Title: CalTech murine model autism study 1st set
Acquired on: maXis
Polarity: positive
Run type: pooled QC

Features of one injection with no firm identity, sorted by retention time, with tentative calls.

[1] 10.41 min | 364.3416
{80.947, 43}
{89.058, 330}
{139.071, 36}
{151.096, 999} <C6H15O4+>
{152.099, 131}
{169.113, 49}
{179.087, 43}
{185.885, 40}
{203.878, 36}
{207.958, 46}
{211.924, 71}
{218.941, 39}
{220.015, 32}
{232.944, 34}
{265.068, 42}
{281.843, 37}
{311.004, 46}
{317.921, 36}
{319.993, 31}
{341.973, 56}
{347.316, 42} <C20H43O4+ (loss of NH3)>
{348.321, 51}
{361.148, 31}
{362.167, 32}
ID: Best ion formula, uncertain: C20H46NO4+.
Structure candidates for C20H42O4 [M+NH4]+, most likely first: 2-[2-(2-tetradecoxyethoxy)ethoxy]ethanol, CCCCCCCCCCCCCCOCCOCCOCCO, p=0.29 | 2-[2-(2-tetradecan-2-yloxyethoxy)ethoxy]ethanol, CCCCCCCCCCCCC(C)OCCOCCOCCO, p=0.04 | not listed, p=0.67

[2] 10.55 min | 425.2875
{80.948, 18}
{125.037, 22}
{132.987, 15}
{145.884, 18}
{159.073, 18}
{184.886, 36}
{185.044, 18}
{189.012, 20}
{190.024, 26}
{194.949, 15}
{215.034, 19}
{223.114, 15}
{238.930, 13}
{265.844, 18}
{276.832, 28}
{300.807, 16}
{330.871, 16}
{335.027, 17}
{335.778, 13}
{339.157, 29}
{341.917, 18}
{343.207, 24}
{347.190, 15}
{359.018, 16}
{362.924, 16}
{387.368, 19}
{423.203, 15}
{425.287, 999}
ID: Best ion formula, uncertain: C22H42NaO6+. Another ion of the same compound would help confirm this.

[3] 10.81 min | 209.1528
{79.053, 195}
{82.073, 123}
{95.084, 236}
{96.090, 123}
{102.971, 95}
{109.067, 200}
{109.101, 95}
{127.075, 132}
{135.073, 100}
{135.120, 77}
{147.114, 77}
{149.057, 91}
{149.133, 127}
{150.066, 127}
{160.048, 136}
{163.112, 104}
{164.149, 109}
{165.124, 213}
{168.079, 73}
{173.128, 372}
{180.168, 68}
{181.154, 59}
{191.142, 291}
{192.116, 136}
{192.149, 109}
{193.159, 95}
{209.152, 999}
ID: Composition C13H21O2+; not identified further.

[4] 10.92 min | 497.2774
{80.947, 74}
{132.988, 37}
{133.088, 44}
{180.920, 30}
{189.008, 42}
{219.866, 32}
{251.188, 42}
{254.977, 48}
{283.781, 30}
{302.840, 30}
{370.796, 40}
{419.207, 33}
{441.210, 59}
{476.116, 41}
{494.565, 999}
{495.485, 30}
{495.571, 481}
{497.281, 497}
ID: Best ion formula, uncertain: C28H43NaO4P+. Another ion of the same compound would help confirm this. Some main peaks are unassigned, so the spectrum may be mixed.

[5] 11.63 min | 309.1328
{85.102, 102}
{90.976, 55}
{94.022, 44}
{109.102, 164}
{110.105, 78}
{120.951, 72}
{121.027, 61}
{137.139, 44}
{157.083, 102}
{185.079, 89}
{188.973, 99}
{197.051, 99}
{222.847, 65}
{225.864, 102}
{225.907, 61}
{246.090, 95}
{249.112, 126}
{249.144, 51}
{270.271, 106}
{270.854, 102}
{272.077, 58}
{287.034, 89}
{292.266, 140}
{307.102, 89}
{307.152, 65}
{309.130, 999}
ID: Best ion formula, uncertain: C16H21O6+.

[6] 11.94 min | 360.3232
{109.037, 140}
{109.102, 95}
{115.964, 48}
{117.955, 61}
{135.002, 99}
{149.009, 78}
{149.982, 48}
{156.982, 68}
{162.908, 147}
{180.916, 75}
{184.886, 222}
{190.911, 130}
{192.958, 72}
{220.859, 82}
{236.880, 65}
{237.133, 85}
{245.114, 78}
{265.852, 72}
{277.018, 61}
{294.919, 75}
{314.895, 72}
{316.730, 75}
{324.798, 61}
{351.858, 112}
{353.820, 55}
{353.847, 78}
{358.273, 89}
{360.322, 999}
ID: Composition C22H43NNaO+; not identified further. Another ion of the same compound would help confirm this.

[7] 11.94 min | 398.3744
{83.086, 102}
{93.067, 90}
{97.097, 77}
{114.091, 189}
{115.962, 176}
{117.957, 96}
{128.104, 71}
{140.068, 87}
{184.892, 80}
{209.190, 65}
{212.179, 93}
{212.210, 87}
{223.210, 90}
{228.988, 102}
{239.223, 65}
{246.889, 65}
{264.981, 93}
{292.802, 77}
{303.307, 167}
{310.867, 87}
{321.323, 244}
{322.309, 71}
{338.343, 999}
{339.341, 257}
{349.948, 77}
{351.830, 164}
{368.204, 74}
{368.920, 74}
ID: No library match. No confident formula.

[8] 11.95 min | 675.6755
{121.102, 48} <C9H13+>
{125.000, 58}
{125.136, 46}
{135.112, 48} <C5H15N2O2+>
{151.150, 42}
{153.124, 72}
{155.014, 53}
{184.892, 46}
{185.112, 64}
{244.845, 42}
{268.261, 57} <C17H34NO+>
{278.815, 44}
{303.938, 50}
{321.315, 117} <C22H41O+>
{338.343, 999} <C22H44NO+>
{339.343, 306}
{341.657, 53}
{366.029, 44}
{396.250, 81}
{400.757, 60}
{446.653, 44}
{479.669, 60}
{482.733, 46}
{648.098, 50}
{672.614, 141}
{672.990, 50}
{673.469, 51}
{673.635, 106}
ID: Best ion formula, uncertain: C44H87N2O2+.
